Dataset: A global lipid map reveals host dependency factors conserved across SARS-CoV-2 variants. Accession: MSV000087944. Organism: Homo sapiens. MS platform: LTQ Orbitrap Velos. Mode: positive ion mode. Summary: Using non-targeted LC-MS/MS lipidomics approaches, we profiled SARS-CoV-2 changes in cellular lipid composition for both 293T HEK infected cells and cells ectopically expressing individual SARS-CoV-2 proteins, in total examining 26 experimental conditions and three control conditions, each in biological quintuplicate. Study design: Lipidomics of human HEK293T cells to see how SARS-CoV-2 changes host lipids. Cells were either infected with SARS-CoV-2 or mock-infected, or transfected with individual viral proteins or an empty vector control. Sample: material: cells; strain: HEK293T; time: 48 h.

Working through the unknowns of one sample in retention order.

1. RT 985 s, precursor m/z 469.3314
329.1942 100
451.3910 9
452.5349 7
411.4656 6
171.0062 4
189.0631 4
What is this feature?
Tentative composition C28H46NaO4+. This scan alone may not settle the call. Some main peaks are unassigned, so the spectrum may be mixed.

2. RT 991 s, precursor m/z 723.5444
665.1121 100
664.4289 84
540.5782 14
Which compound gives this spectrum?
Ion formula C39H77N2NaO6P+; adduct and structure open. This scan alone may not settle the call. Some main peaks are unassigned, so the spectrum may be mixed.

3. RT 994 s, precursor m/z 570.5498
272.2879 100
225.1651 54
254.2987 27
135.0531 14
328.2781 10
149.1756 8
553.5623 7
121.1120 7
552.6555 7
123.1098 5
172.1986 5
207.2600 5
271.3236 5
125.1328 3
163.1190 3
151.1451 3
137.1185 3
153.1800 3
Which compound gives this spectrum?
Tentative composition C35H72NO4+. This scan alone may not settle the call. Some main peaks are unassigned, so the spectrum may be mixed.

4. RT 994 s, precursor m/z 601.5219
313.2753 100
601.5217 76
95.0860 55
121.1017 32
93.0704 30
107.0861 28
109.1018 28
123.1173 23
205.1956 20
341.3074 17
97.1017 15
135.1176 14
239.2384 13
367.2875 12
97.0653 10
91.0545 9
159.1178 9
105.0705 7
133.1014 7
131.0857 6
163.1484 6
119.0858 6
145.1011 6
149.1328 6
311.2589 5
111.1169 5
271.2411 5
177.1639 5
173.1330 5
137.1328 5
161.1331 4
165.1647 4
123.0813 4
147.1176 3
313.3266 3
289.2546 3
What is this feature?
Tentative composition C39H69O4+.
Fragment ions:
  m/z 601.5217 C39H69O4+ precursor
  m/z 367.2875 C22H39O4+
  m/z 341.3074 C21H41O3+
  m/z 313.2753 C19H37O3+
  m/z 311.2589 C19H35O3+
  m/z 239.2384 C16H31O+
  m/z 205.1956 C15H25+
  m/z 177.1639 C13H21+
  m/z 173.1330 C13H17+
  m/z 165.1647 C12H21+
  m/z 163.1484 C12H19+
  m/z 161.1331 C12H17+
  m/z 159.1178 C12H15+
  m/z 149.1328 C11H17+
  m/z 145.1011 C11H13+
  m/z 137.1328 C10H17+
  m/z 135.1176 C10H15+
  m/z 133.1014 C10H13+
  m/z 131.0857 C10H11+
  m/z 123.1173 C9H15+
  m/z 121.1017 C9H13+
  m/z 119.0858 C9H11+
  m/z 111.1169 C8H15+
  m/z 109.1018 C8H13+
  m/z 107.0861 C8H11+
  m/z 105.0705 C8H9+
  m/z 97.1017 C7H13+
  m/z 97.0653 C6H9O+
  m/z 95.0860 C7H11+
  m/z 93.0704 C7H9+
  m/z 91.0545 C7H7+

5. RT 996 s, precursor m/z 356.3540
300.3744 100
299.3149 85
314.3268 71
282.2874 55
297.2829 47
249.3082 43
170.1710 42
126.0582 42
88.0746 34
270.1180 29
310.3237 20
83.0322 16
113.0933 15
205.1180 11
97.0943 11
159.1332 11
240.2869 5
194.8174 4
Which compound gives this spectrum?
Tentative composition C22H46NO2+. Some main peaks are unassigned, so the spectrum may be mixed.

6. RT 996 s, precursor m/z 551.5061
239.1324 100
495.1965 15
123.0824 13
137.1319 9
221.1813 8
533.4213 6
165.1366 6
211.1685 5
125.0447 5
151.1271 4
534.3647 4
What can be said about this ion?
Tentative composition C35H67O4+. This scan alone may not settle the call. Some main peaks are unassigned, so the spectrum may be mixed.

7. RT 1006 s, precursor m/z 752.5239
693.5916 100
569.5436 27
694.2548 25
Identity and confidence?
Ion formula C40H76NNaO8P+; adduct and structure open. This scan alone may not settle the call. Some main peaks are unassigned, so the spectrum may be mixed.

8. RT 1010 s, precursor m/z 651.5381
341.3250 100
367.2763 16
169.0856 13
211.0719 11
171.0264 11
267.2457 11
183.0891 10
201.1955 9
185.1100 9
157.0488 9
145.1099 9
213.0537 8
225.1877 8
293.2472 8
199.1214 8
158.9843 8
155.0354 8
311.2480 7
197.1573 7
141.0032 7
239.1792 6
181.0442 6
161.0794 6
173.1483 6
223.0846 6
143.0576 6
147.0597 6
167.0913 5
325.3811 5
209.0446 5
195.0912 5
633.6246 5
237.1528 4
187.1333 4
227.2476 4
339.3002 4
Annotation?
Tentative composition C43H71O4+. This scan alone may not settle the call. Some main peaks are unassigned, so the spectrum may be mixed.

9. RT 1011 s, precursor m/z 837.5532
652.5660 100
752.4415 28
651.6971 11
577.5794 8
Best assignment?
Tentatively the lipid PI 34:1 (C43H81O13P, [M+H]+). Another ion of the same compound would help confirm this.

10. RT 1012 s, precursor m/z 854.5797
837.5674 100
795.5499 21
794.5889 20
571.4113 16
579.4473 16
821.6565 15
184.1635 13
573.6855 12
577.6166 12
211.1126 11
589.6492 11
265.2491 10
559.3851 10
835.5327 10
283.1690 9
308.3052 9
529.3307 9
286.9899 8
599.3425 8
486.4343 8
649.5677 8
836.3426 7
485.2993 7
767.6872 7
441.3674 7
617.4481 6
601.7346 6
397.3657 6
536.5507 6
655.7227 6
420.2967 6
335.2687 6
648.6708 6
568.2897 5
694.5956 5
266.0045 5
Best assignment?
Tentative composition C43H85NO13P+.

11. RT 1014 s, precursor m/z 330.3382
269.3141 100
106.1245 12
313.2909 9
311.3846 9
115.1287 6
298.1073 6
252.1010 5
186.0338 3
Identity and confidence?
Tentative composition C20H44NO2+. Some main peaks are unassigned, so the spectrum may be mixed.

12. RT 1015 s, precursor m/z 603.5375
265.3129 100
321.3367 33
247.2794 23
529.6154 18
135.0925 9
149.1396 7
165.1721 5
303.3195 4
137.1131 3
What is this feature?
Ion formula C39H71O4+; adduct and structure open. This scan alone may not settle the call. Some main peaks are unassigned, so the spectrum may be mixed.

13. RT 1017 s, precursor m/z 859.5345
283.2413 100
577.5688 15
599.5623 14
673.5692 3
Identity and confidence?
Probably PI 34:1, C43H81O13P, as [M+Na]+. This scan alone may not settle the call.
Fragment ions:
  m/z 599.5623 C37H75O5+

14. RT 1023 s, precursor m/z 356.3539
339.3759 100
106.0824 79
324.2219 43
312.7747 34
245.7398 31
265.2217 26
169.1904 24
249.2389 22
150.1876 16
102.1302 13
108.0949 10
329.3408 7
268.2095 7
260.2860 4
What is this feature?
Tentative composition C22H46NO2+. Some main peaks are unassigned, so the spectrum may be mixed.

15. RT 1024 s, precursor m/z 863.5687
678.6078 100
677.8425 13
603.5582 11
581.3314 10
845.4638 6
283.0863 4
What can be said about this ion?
Tentative composition C45H84O13P+. Another ion of the same compound would help confirm this.

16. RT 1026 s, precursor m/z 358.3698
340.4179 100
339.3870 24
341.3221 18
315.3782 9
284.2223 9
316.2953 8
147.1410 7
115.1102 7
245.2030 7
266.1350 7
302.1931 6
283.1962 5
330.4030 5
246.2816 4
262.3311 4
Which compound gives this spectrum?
Tentative composition C22H48NO2+. Some main peaks are unassigned, so the spectrum may be mixed.
